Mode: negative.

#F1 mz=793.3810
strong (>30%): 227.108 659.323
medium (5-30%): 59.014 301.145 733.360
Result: Ion formula probably C44H57O13-. Estimated probability 0.66. CE 27.5.
Ranked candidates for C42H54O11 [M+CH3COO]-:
CC(C)(c1ccc(OCC(O)CO)cc1)c1ccc(OCC(O)COC(CO)COc2ccc(C(C)(C)c3ccc(OCC(O)CO)cc3)cc2)cc1, p=0.43
not listed, p=0.57
Peak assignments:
m/z 733.360 C42H53O11-
m/z 659.323 C39H47O9-
m/z 301.145 C18H21O4-
m/z 227.108 C15H15O2-
m/z 59.014 C2H3O2-

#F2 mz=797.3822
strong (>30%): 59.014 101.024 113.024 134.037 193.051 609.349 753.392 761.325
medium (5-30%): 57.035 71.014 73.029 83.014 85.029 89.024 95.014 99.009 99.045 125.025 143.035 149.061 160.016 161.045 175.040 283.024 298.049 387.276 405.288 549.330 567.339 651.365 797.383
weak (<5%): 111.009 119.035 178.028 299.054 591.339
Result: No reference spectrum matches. No formula scored well. Small ions: 143.035 C6H7O4-, 125.025 C6H5O3-, 113.024 C5H5O3-, 101.024 C4H5O3-, 99.045 C5H7O2-, 99.009 C4H3O3-, 95.014 C5H3O2-, 89.024 C3H5O3-, 85.029 C4H5O2-, 83.014 C4H3O2-, 73.029 C3H5O2-, 71.014 C3H3O2-, 59.014 C2H3O2-, 57.035 C3H5O-. CE 27.5.

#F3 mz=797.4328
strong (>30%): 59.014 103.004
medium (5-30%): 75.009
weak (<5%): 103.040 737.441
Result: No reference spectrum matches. No formula scored well. Small ions: 103.004 C3H3O4-, 75.009 C2H3O3-, 59.014 C2H3O2-. CE 27.5.

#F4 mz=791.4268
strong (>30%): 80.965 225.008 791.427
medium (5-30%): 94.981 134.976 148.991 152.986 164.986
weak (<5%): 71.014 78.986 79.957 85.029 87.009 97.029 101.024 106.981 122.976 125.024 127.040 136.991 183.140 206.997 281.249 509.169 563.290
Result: A weak lead: SQDG 30:3;O2, C39H68O14S, [M-H]-. Estimated probability 0.55. CE 27.5.
Peak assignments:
m/z 791.427 C39H67O14S- precursor
m/z 563.290 C27H47O10S-
m/z 281.249 C18H33O2-
m/z 225.008 C6H9O7S-
m/z 206.997 C6H7O6S-
m/z 183.140 C11H19O2-
m/z 164.986 C4H5O5S-
m/z 152.986 C3H5O5S-
m/z 148.991 C4H5O4S-
m/z 136.991 C3H5O4S-
m/z 134.976 C3H3O4S-
m/z 125.024 C6H5O3-
m/z 122.976 C2H3O4S-
m/z 106.981 C2H3O3S-
m/z 101.024 C4H5O3-
m/z 97.029 C5H5O2-
m/z 94.981 CH3O3S-
m/z 87.009 C3H3O3-
m/z 85.029 C4H5O2-
m/z 80.965 HO3S-
m/z 78.986 CH3O2S-
m/z 71.014 C3H3O2-

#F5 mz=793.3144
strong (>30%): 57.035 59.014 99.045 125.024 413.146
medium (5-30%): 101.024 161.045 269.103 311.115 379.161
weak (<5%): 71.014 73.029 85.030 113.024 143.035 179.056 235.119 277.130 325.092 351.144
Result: Ion formula probably C35H53O20-. Estimated probability 0.81. CE 27.5.
Peak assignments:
m/z 413.146 C19H25O10-
m/z 379.161 C16H27O10-
m/z 311.115 C15H19O7-
m/z 235.119 C10H19O6-
m/z 161.045 C6H9O5-
m/z 143.035 C6H7O4-
m/z 125.024 C6H5O3-
m/z 113.024 C5H5O3-
m/z 101.024 C4H5O3-
m/z 99.045 C5H7O2-
m/z 71.014 C3H3O2-
m/z 59.014 C2H3O2-
m/z 57.035 C3H5O-

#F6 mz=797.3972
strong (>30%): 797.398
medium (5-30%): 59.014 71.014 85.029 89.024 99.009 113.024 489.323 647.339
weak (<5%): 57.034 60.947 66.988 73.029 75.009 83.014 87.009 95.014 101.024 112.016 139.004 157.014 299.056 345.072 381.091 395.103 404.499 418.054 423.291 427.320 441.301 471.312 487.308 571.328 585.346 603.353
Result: C40H61O16-; most likely C40H62O16 as [M-H]-. No structure assigned. Estimated probability 0.81. CE 27.5.
Peak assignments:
m/z 797.398 C40H61O16- precursor
m/z 603.353 C34H51O9-
m/z 585.346 C34H49O8-
m/z 571.328 C33H47O8-
m/z 489.323 C29H45O6-
m/z 487.308 C29H43O6-
m/z 471.312 C29H43O5-
m/z 441.301 C28H41O4-
m/z 423.291 C28H39O3-
m/z 299.056 C16H11O6-
m/z 157.014 C6H5O5-
m/z 113.024 C5H5O3-
m/z 101.024 C4H5O3-
m/z 99.009 C4H3O3-
m/z 95.014 C5H3O2-
m/z 89.024 C3H5O3-
m/z 87.009 C3H3O3-
m/z 85.029 C4H5O2-
m/z 83.014 C4H3O2-
m/z 75.009 C2H3O3-
m/z 73.029 C3H5O2-
m/z 71.014 C3H3O2-
m/z 59.014 C2H3O2-
m/z 57.034 C3H5O-

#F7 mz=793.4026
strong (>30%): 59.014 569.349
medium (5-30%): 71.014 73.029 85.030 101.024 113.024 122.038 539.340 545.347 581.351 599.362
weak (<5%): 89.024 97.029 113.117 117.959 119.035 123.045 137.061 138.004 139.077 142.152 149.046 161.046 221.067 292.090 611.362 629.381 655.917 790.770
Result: Ion formula probably C41H61O15-. Estimated probability 0.83. CE 27.5.
Peak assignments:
m/z 611.362 C36H51O8-
m/z 599.362 C35H51O8-
m/z 581.351 C35H49O7-
m/z 569.349 C34H49O7-
m/z 539.340 C33H47O6-
m/z 161.046 C6H9O5-
m/z 137.061 C8H9O2-
m/z 123.045 C7H7O2-
m/z 122.038 C7H6O2-•
m/z 113.024 C5H5O3-
m/z 101.024 C4H5O3-
m/z 89.024 C3H5O3-
m/z 85.030 C4H5O2-
m/z 73.029 C3H5O2-
m/z 71.014 C3H3O2-
m/z 59.014 C2H3O2-

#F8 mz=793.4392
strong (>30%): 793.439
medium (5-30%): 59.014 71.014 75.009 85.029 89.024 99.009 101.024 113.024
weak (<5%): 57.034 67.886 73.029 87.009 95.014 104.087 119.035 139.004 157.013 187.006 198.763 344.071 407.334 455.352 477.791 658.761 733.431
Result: Likely CC1(C)CCC2(C(=O)O)CCC3(C)C(=CCC4C5(C)CCC(OC6OC(C(=O)O)C(O)C(OC7OC(CO)C(O)C(O)C7O)C6O)C(C)(C)C5CCC43C)C2C1 or a close isomer (C42H66O14, [M-H]-). Class: Prenol lipids. Estimated probability 0.85. CE 27.5.
Peak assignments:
m/z 793.439 C42H65O14- precursor
m/z 407.334 C29H43O-
m/z 119.035 C4H7O4-
m/z 113.024 C5H5O3-
m/z 101.024 C4H5O3-
m/z 99.009 C4H3O3-
m/z 95.014 C5H3O2-
m/z 89.024 C3H5O3-
m/z 87.009 C3H3O3-
m/z 85.029 C4H5O2-
m/z 75.009 C2H3O3-
m/z 73.029 C3H5O2-
m/z 71.014 C3H3O2-
m/z 59.014 C2H3O2-
m/z 57.034 C3H5O-

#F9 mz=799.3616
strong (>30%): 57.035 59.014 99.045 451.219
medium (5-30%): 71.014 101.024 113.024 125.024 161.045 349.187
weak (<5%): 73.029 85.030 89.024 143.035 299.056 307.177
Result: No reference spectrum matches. No formula scored well. Small ions: 125.024 C6H5O3-, 113.024 C5H5O3-, 101.024 C4H5O3-, 99.045 C5H7O2-, 71.014 C3H3O2-, 59.014 C2H3O2-, 57.035 C3H5O-. CE 27.5.

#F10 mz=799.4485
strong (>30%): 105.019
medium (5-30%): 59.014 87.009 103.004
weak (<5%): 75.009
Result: Ion formula probably C41H67O15-. Estimated probability 0.53. CE 27.5.
Peak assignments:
m/z 105.019 C3H5O4-
m/z 103.004 C3H3O4-
m/z 87.009 C3H3O3-
m/z 59.014 C2H3O2-

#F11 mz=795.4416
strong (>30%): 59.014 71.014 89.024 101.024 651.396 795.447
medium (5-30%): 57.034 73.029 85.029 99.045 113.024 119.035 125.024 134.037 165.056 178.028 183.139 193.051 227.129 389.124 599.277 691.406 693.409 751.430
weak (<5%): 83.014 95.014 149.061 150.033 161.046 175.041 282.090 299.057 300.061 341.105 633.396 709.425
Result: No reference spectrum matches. No formula scored well. Small ions: 161.046 C6H9O5-, 125.024 C6H5O3-, 119.035 C4H7O4-, 113.024 C5H5O3-, 101.024 C4H5O3-, 99.045 C5H7O2-, 95.014 C5H3O2-, 89.024 C3H5O3-, 85.029 C4H5O2-, 73.029 C3H5O2-, 71.014 C3H3O2-, 59.014 C2H3O2-, 57.034 C3H5O-. CE 27.5.

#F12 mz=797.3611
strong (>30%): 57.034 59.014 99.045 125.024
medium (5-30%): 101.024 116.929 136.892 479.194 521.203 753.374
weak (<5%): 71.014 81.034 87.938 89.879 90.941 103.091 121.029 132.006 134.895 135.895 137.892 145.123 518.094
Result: Ion formula probably C39H57O17-. Estimated probability 0.81. CE 27.5.
Peak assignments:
m/z 753.374 C38H57O15-
m/z 521.203 C26H33O11-
m/z 479.194 C24H31O10-
m/z 125.024 C6H5O3-
m/z 121.029 C7H5O2-
m/z 101.024 C4H5O3-
m/z 99.045 C5H7O2-
m/z 59.014 C2H3O2-
m/z 57.034 C3H5O-

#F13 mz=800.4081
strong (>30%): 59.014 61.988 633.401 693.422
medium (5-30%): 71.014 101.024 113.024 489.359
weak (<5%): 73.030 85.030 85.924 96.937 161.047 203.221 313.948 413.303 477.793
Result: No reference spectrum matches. No formula scored well. Small ions: 113.024 C5H5O3-, 101.024 C4H5O3-, 71.014 C3H3O2-, 59.014 C2H3O2-. CE 27.5.

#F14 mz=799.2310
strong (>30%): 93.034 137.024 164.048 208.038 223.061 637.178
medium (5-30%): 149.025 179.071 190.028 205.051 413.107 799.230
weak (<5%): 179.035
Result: C35H43O21-; most likely C35H44O21 as [M-H]-. No structure assigned. Estimated probability 0.72. CE 27.5.
Ranked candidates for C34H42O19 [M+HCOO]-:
3',6-Disinapoylsucrose, COc1cc(C=CC(=O)OCC2OC(OC3(CO)OC(CO)C(O)C3OC(=O)C=Cc3cc(OC)c(O)c(OC)c3)C(O)C(O)C2O)cc(OC)c1O, p=0.14
not listed, p=0.86
Peak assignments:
m/z 799.230 C35H43O21- precursor
m/z 637.178 C29H33O16-
m/z 223.061 C11H11O5-
m/z 208.038 C10H8O5-•
m/z 205.051 C11H9O4-
m/z 179.071 C10H11O3-
m/z 164.048 C9H8O3-•
m/z 149.025 C8H5O3-
m/z 137.024 C7H5O3-
m/z 93.034 C6H5O-

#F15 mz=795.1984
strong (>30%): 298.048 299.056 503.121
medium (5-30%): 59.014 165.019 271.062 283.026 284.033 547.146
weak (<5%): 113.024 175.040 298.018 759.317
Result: C35H39O21-; most likely C35H40O21 as [M-H]-. No structure assigned. Estimated probability 0.82. CE 27.5.
Peak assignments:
m/z 547.146 C26H27O13-
m/z 503.121 C24H23O12-
m/z 299.056 C16H11O6-
m/z 298.048 C16H10O6-•
m/z 271.062 C15H11O5-
m/z 165.019 C8H5O4-
m/z 59.014 C2H3O2-

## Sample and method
Study organism: Astragalus membranaceus
Instrument: Q Exactive
Title: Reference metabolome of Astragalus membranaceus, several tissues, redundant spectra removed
